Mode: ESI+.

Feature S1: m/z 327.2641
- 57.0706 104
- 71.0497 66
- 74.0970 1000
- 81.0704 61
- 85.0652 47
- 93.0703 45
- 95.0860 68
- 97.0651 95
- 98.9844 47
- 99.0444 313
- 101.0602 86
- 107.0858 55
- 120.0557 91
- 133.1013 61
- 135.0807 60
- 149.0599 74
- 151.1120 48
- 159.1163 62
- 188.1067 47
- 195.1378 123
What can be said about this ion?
Fragments: 195.1378 C12H19O2+, 99.0444 C5H7O2+, 74.0970 C4H12N+, 57.0706 C4H9+. Tentative composition C18H35N2O3+. Confidence 0.55. RT = 274 s

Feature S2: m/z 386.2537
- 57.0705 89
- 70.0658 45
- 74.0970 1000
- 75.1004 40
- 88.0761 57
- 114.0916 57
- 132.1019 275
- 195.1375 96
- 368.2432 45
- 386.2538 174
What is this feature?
Peaks explained: 132.1019 C6H14NO2+, 114.0916 C6H12NO+, 88.0761 C4H10NO+, 74.0970 C4H12N+, 70.0658 C4H8N+, 57.0705 C4H9+. Likely formula C20H35NO6 ([M+H]+, ion C20H36NO6+). Confidence 0.78. RT = 274 s

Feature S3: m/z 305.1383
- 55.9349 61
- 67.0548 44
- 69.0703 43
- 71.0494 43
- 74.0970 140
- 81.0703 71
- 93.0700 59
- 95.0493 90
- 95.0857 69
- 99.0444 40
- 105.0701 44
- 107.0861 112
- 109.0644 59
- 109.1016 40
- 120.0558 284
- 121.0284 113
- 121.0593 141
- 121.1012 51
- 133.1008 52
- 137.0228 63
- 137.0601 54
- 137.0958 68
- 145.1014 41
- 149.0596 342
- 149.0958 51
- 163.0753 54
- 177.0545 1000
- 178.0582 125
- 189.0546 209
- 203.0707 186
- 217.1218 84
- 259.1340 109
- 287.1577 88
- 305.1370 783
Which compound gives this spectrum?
Losses from the precursor: CH2O2 to 259.1340. Low-mass fragments fit 121.0284 C7H5O2+, 120.0558 C6H6N3+, 107.0861 C8H11+, 95.0493 C6H7O+, 74.0970 C4H12N+. RT = 274 s

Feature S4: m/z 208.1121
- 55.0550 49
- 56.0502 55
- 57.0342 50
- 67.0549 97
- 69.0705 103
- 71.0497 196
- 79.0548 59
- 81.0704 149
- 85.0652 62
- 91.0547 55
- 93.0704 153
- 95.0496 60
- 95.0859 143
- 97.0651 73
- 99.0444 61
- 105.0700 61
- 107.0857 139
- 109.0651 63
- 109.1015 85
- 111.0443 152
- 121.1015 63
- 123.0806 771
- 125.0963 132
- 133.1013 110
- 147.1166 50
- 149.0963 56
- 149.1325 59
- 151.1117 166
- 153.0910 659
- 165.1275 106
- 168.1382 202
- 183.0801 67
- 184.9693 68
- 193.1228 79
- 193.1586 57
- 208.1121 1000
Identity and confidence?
Low-mass fragments fit 93.0704 C7H9+, 81.0704 C6H9+, 71.0497 C4H7O+, 69.0705 C5H9+, 67.0549 C5H7+. RT = 274 s

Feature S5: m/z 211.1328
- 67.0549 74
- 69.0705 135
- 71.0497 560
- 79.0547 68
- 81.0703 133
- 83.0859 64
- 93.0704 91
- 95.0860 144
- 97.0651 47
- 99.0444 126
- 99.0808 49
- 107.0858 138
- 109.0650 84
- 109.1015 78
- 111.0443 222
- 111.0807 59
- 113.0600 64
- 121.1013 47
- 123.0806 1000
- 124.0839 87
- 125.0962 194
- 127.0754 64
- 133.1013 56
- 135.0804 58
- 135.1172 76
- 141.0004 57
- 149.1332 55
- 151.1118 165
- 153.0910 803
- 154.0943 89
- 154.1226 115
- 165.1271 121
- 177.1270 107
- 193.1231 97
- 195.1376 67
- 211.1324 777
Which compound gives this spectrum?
Losses from the precursor: CH2O2 to 165.1271, C2H4O2 to 151.1118. Fragments: 153.0910 C9H13O2+, 123.0806 C8H11O+, 71.0497 C4H7O+. Likely formula C12H18O3 ([M+H]+, ion C12H19O3+). Confidence 0.83. RT = 275 s

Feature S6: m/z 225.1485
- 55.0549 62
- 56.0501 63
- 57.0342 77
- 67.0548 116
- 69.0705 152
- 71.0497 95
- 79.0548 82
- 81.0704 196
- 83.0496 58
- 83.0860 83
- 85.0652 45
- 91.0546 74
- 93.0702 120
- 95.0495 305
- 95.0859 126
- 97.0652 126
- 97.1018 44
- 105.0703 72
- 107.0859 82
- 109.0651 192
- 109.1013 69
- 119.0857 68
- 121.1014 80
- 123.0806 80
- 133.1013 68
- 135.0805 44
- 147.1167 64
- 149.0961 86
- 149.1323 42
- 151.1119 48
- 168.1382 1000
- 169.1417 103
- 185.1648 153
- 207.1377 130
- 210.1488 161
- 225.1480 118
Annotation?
Losses from the precursor: H2O to 207.1377. Peaks explained: 95.0495 C6H7O+, 81.0704 C6H9+. Likely formula C13H20O3 ([M+H]+, ion C13H21O3+). Confidence 0.93. RT = 276 s

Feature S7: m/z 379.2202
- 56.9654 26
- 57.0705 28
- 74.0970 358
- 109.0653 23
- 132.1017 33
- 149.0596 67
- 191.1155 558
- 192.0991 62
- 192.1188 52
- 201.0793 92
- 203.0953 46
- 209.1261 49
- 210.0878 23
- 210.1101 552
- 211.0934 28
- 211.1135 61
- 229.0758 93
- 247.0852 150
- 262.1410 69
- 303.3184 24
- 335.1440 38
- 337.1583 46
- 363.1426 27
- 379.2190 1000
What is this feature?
Low-mass fragments fit 74.0970 C4H12N+, 57.0705 C4H9+. RT = 277 s

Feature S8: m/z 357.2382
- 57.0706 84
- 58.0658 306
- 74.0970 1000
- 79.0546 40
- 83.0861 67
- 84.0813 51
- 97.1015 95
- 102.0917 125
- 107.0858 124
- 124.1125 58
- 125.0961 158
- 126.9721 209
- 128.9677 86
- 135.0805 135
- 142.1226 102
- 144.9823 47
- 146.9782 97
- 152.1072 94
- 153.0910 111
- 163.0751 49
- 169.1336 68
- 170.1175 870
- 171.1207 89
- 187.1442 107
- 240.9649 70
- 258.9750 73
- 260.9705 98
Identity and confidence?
Low-mass fragments fit 135.0805 C9H11O+, 125.0961 C8H13O+, 107.0858 C8H11+, 102.0917 C5H12NO+, 74.0970 C4H12N+. RT = 277 s

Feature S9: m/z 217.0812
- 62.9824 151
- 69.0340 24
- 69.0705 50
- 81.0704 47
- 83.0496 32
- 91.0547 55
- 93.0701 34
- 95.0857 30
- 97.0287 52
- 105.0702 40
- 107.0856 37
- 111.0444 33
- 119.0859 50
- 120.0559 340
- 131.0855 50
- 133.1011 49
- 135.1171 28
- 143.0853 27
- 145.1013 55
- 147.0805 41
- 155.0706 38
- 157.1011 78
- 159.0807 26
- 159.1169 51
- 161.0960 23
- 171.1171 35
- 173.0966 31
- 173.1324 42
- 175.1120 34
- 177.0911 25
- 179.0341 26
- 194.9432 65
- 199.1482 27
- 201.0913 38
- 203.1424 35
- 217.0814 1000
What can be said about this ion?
Low-mass fragments fit 131.0855 C10H11+, 120.0559 C6H6N3+, 105.0702 C8H9+, 97.0287 C5H5O2+, 91.0547 C7H7+. Possible markers: 91.0547 (benzyl or tropylium). RT = 278 s

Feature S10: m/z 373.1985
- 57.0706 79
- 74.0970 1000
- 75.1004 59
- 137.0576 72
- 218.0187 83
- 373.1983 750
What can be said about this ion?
The ion is C20H30NaO5+. A better scan would help confirm this. Some main peaks are unassigned, so the spectrum may be mixed. RT = 278 s

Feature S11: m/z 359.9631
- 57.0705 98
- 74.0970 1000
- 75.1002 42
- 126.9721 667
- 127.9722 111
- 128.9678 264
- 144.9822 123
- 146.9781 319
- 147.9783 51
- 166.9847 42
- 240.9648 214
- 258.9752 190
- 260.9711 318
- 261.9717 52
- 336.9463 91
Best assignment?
Reads as inorganic or metal-containing ion. Confidence 0.80. RT = 279 s

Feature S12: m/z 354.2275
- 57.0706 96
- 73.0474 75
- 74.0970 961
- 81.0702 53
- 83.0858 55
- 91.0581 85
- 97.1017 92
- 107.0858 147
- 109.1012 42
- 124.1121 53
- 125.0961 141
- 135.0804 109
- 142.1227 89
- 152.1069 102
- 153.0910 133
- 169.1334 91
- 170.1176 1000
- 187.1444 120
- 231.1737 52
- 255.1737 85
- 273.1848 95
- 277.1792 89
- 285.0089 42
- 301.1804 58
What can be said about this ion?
Assigned ions: 170.1176 C9H16NO2+, 107.0858 C8H11+, 74.0970 C4H12N+. Tentative composition C19H32NO5+. Confidence 0.77. RT = 280 s

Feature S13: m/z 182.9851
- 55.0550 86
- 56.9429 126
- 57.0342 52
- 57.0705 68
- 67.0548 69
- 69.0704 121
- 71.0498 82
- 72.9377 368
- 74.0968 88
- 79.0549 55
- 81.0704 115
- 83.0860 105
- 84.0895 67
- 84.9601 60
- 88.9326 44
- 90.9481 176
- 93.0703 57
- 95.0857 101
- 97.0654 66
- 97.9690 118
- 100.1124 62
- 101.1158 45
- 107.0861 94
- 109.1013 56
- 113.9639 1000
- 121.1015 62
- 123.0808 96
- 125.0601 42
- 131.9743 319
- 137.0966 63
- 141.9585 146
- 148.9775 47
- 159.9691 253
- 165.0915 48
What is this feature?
Reads as inorganic or metal-containing ion. A better scan would help confirm this. Confidence 0.78. RT = 280 s

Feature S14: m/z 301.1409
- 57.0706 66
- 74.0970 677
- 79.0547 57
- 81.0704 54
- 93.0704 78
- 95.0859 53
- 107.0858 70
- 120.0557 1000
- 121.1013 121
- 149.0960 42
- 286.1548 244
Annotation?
Likely formula C16H22O4 ([M+Na]+, ion C16H22NaO4+). Another ion of the same compound would help confirm this. Confidence 0.76. RT = 282 s

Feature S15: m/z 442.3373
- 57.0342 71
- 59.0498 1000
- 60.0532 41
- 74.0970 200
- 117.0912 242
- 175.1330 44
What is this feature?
Main product ions: 117.0912 C6H13O2+, 59.0498 C3H7O+. [M+NH4]+ of C21H44O8, probably PPG (7), CC(O)COC(C)COC(C)COC(C)COC(C)COC(C)COC(C)CO. Likely class: Organooxygen compounds. Confidence 0.83. RT = 283 s.
Structure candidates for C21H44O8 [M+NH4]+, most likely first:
  PPG (7), CC(O)COC(C)COC(C)COC(C)COC(C)COC(C)COC(C)CO, p=0.83
  CC(O)COCC(C)OCC(C)OCC(C)OCC(C)OCC(C)OCC(C)O, p=0.03
  something else, p=0.14

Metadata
Source given for the study: environmental samples
MS platform: Q Exactive HF
Preparation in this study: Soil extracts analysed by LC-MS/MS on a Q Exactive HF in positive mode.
This injection: setting: forest; method: positive mode LC-MS/MS, Q Exactive HF; material: forest soil
Study: Tuebingen Forest Soil Meta-Metabolome
Tags: Soil, Meta-Metabolome
